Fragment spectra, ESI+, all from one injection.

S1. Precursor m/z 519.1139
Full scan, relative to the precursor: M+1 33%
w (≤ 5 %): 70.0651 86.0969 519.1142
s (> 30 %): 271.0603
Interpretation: Tentatively O=C(O)CC(=O)OCC1OC(Oc2cc(O)c3c(=O)cc(-c4ccc(O)cc4)oc3c2)C(O)C(O)C1O or a related isomer (C24H22O13, [M+H]+). Confidence 0.64. RT 619 s. Collision energy 30.
Chance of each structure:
19% Pelargonidin 3-O-(6-O-malonyl-glucoside), O=C(O)CC(=O)OCC1OC(Oc2cc3c(O)cc(O)cc3[o+]c2-c2ccc(O)cc2)C(O)C(O)C1O as [M]+
4% O=C(O)CC(=O)OCC1OC(Oc2cc(O)c3c(=O)cc(-c4ccc(O)cc4)oc3c2)C(O)C(O)C1O as [M+H]+
77% none of these
Annotated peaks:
m/z 271.0603 C15H11O5+
m/z 519.1142 C24H23O13+ precursor

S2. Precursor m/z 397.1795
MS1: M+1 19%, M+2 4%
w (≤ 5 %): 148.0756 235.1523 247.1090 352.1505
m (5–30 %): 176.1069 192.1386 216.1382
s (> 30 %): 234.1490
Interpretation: Likely formula C19H28N2O5S ([M+H]+, ion C19H29N2O5S+). Likely class: Carboxylic acids and derivatives. Confidence 0.70. RT 619 s. Collision energy 30.
Annotated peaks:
m/z 176.1069 C11H14NO+
m/z 192.1386 C12H18NO+
m/z 216.1382 C14H18NO+
m/z 234.1490 C14H20NO2+

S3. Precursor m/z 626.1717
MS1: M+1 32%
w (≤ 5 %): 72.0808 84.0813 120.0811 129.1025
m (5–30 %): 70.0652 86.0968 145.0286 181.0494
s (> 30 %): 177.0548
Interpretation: Likely formula C27H28O16 ([M+NH4]+, ion C27H32NO16+). Confidence 0.76. RT 610 s. Collision energy 30.
Annotated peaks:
m/z 145.0286 C9H5O2+
m/z 177.0548 C10H9O3+
m/z 181.0494 C9H9O4+

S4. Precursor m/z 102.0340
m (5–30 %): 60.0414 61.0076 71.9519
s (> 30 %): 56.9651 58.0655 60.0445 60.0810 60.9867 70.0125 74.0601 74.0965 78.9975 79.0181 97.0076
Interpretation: Unassigned. The spectrum may be mixed. RT 605 s. Collision energy 30.

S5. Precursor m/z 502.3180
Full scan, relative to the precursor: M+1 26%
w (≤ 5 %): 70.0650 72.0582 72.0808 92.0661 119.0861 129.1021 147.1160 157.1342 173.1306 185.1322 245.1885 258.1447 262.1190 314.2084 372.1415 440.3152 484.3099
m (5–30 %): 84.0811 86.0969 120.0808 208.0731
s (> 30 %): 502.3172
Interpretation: Fragments with one fitting formula: 157.1342 C8H17N2O+, 129.1021 C6H13N2O+, 120.0808 C8H10N+, 119.0861 C9H11+, 86.0969 C5H12N+, 84.0811 C5H10N+, 72.0808 C4H10N+, 70.0650 C4H8N+. Commonly read as 120.0808 (phenylalanine immonium), 86.0969 (leucine or isoleucine immonium), 84.0811 (lysine or pipecolate immonium), though other structures fit. RT 612 s. Collision energy 30.

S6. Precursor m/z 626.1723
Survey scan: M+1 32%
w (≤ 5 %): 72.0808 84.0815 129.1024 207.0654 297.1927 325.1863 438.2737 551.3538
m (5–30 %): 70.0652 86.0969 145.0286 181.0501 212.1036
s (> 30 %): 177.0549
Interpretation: Likely formula C27H28O16 ([M+NH4]+, ion C27H32NO16+). Confidence 0.75. RT 621 s. Collision energy 30.
Annotated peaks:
m/z 145.0286 C9H5O2+
m/z 177.0549 C10H9O3+
m/z 181.0501 C9H9O4+
m/z 207.0654 C11H11O4+

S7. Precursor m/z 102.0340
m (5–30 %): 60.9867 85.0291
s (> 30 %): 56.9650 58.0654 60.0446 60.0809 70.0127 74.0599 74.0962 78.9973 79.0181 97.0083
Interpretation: No annotation. The spectrum may be mixed. RT 613 s. Collision energy 30.

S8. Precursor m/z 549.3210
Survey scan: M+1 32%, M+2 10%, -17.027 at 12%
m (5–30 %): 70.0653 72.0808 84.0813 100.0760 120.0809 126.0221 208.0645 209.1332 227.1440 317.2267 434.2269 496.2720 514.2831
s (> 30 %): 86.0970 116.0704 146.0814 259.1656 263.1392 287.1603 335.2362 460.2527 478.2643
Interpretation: Likely formula C26H45NO8S ([M+NH4]+, ion C26H49N2O8S+). Likely class: Steroids and steroid derivatives. This scan alone may not settle the call. Confidence 0.72. RT 607 s. Collision energy 30.
Chance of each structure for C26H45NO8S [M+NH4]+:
7% CC(CCC(=O)NCCS(=O)(=O)O)C1CCC2C3C(O)CC4C(O)C(O)CCC4(C)C3CC(O)C12C
3% CC(CCC(=O)NCCS(=O)(=O)O)C1CCC2(O)C3C(O)CC4CC(O)CC(O)C4(C)C3CCC12C
90% none of these
Annotated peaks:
m/z 70.0653 C4H8N+
m/z 72.0808 C4H10N+
m/z 84.0813 C5H10N+
m/z 86.0970 C5H12N+
m/z 100.0760 C5H10NO+
m/z 116.0704 C5H10NO2+
m/z 120.0809 C8H10N+
m/z 126.0221 C2H8NO3S+
m/z 146.0814 C6H12NO3+
m/z 208.0645 C7H14NO4S+
m/z 209.1332 C16H17+
m/z 227.1440 C16H19O+
m/z 259.1656 C12H23N2O4+
m/z 263.1392 C14H19N2O3+
m/z 287.1603 C13H23N2O5+
m/z 317.2267 C16H33N2O2S+
m/z 335.2362 C16H35N2O3S+
m/z 460.2527 C26H38NO4S+ (loss of H11NO4)
m/z 496.2720 C26H42NO6S+ (loss of 2 H2O + NH3)
m/z 514.2831 C26H44NO7S+ (loss of H2O + NH3)

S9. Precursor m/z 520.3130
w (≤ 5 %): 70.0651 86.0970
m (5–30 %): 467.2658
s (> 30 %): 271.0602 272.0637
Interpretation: Ion formula C25H47N2O7S+; adduct and structure open. The selected precursor is its M+1 isotope peak. The spectrum may be mixed. RT 615 s. Collision energy 30.

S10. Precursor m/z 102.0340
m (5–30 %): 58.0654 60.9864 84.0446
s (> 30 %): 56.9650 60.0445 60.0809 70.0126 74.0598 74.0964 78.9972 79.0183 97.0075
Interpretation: Unknown. The spectrum may be mixed. RT 599 s. Collision energy 30.

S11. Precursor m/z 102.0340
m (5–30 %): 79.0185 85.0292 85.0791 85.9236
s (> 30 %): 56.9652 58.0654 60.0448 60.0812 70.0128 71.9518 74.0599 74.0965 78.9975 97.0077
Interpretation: No confident match or formula. The spectrum may be mixed. RT 624 s. Collision energy 30.

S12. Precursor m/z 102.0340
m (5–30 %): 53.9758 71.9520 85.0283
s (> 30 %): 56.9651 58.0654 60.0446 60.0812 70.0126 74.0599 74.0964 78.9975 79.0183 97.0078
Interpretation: Unassigned. The spectrum may be mixed. RT 609 s. Collision energy 30.

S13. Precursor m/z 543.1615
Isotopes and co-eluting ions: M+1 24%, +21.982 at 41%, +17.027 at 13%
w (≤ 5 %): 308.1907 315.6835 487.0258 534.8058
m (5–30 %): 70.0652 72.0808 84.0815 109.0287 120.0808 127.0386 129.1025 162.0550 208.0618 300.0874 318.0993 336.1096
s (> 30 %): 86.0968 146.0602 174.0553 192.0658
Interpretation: Fragments with one fitting formula: 129.1025 C6H13N2O+, 127.0386 C6H7O3+, 120.0808 C8H10N+, 109.0287 C6H5O2+, 86.0968 C5H12N+, 72.0808 C4H10N+, 70.0652 C4H8N+. Commonly read as 86.0968 (leucine or isoleucine immonium), though other structures fit. RT 612 s. Collision energy 30.

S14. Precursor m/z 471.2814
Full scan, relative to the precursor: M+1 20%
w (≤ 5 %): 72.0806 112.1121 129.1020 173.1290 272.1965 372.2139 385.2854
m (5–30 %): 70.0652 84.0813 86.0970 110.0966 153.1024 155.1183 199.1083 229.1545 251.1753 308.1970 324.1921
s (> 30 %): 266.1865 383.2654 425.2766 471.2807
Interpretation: Tentative composition C22H39N4O7+. Confidence 0.86. RT 624 s. Collision energy 30.
Annotated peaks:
m/z 70.0652 C4H8N+
m/z 72.0806 C4H10N+
m/z 84.0813 C5H10N+
m/z 86.0970 C5H12N+
m/z 110.0966 C7H12N+
m/z 112.1121 C7H14N+
m/z 129.1020 C6H13N2O+
m/z 153.1024 C8H13N2O+
m/z 155.1183 C8H15N2O+
m/z 173.1290 C8H17N2O2+
m/z 199.1083 C9H15N2O3+
m/z 229.1545 C11H21N2O3+
m/z 251.1753 C14H23N2O2+
m/z 266.1865 C14H24N3O2+
m/z 272.1965 C13H26N3O3+
m/z 308.1970 C16H26N3O3+
m/z 324.1921 C16H26N3O4+
m/z 372.2139 C17H30N3O6+ (loss of C5H9NO)
m/z 383.2654 C19H35N4O4+ (loss of C3H4O3)
m/z 425.2766 C21H37N4O5+ (loss of CH2O2)
m/z 471.2807 C22H39N4O7+ precursor

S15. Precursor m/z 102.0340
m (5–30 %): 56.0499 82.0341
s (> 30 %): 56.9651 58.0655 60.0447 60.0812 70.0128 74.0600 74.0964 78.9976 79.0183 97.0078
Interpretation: Unknown. The spectrum may be mixed. RT 620 s. Collision energy 30.

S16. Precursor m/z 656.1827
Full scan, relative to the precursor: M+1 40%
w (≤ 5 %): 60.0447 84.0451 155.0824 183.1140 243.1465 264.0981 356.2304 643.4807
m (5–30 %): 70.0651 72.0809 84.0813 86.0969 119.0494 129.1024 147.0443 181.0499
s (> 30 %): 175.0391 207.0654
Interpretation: Tentative composition C28H34NO17+. Confidence 0.80. RT 615 s. Collision energy 30.
Annotated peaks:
m/z 119.0494 C8H7O+
m/z 147.0443 C9H7O2+
m/z 175.0391 C10H7O3+
m/z 181.0499 C9H9O4+
m/z 207.0654 C11H11O4+

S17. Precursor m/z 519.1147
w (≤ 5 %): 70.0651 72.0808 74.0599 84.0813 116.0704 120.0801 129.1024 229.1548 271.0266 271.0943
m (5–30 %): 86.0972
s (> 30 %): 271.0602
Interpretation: Tentatively O=C(O)CC(=O)OCC1OC(Oc2cc(O)c3c(=O)cc(-c4ccc(O)cc4)oc3c2)C(O)C(O)C1O or a related isomer (C24H22O13, [M+H]+). This scan alone may not settle the call. Confidence 0.60. RT 610 s. Collision energy 30.
Chance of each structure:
17% Pelargonidin 3-O-(6-O-malonyl-glucoside), O=C(O)CC(=O)OCC1OC(Oc2cc3c(O)cc(O)cc3[o+]c2-c2ccc(O)cc2)C(O)C(O)C1O as [M]+
3% O=C(O)CC(=O)OCC1OC(Oc2cc(O)c3c(=O)cc(-c4ccc(O)cc4)oc3c2)C(O)C(O)C1O as [M+H]+
80% none of these
Annotated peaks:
m/z 271.0602 C15H11O5+

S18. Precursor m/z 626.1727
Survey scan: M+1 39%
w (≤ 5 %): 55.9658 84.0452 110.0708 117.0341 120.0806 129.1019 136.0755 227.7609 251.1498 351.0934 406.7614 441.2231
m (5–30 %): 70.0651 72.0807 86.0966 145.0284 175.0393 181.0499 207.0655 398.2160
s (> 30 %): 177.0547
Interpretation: Likely formula C27H28O16 ([M+NH4]+, ion C27H32NO16+). Confidence 0.73. RT 628 s. Collision energy 30.
Annotated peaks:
m/z 145.0284 C9H5O2+
m/z 175.0393 C10H7O3+
m/z 177.0547 C10H9O3+
m/z 181.0499 C9H9O4+
m/z 207.0655 C11H11O4+

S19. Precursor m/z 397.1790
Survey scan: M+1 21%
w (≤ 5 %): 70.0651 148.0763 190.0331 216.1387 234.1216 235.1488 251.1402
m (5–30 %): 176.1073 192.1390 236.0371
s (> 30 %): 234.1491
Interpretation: Tentative composition C19H29N2O5S+. Likely class: Carboxylic acids and derivatives. Confidence 0.81. RT 599 s. Collision energy 30.
Annotated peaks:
m/z 148.0763 C9H10NO+
m/z 176.1073 C11H14NO+
m/z 192.1390 C12H18NO+
m/z 216.1387 C14H18NO+
m/z 234.1491 C14H20NO2+
m/z 236.0371 C11H10NO3S+

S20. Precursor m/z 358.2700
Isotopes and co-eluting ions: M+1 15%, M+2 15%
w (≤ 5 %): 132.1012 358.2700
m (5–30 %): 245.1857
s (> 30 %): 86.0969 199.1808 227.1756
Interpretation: Likely formula C18H35N3O4 ([M+H]+, ion C18H36N3O4+). Confidence 0.99. RT 614 s. Collision energy 30.
Chance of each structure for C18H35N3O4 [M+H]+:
15% Leu-leu-leu, CC(C)CC(N)C(=O)NC(CC(C)C)C(=O)NC(CC(C)C)C(=O)O
4% Ile-Ile-Ile, CCC(C)C(N)C(=O)NC(C(=O)NC(C(=O)O)C(C)CC)C(C)CC
81% none of these
Annotated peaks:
m/z 86.0969 C5H12N+
m/z 132.1012 C6H14NO2+
m/z 199.1808 C11H23N2O+
m/z 227.1756 C12H23N2O2+
m/z 245.1857 C12H25N2O3+
m/z 358.2700 C18H36N3O4+ precursor

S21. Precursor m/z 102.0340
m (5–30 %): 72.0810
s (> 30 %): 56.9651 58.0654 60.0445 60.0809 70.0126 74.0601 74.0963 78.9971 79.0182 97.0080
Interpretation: Unknown. The spectrum may be mixed. RT 629 s. Collision energy 30.

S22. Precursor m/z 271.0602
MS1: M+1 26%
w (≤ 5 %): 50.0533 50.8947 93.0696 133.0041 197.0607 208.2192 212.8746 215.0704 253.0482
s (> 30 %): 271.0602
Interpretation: Ion formula C15H11O5+; adduct and structure open. RT 612 s. Collision energy 30.

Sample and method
Mass spectrometer: Thermo Q Exactive Orbitrap
Sample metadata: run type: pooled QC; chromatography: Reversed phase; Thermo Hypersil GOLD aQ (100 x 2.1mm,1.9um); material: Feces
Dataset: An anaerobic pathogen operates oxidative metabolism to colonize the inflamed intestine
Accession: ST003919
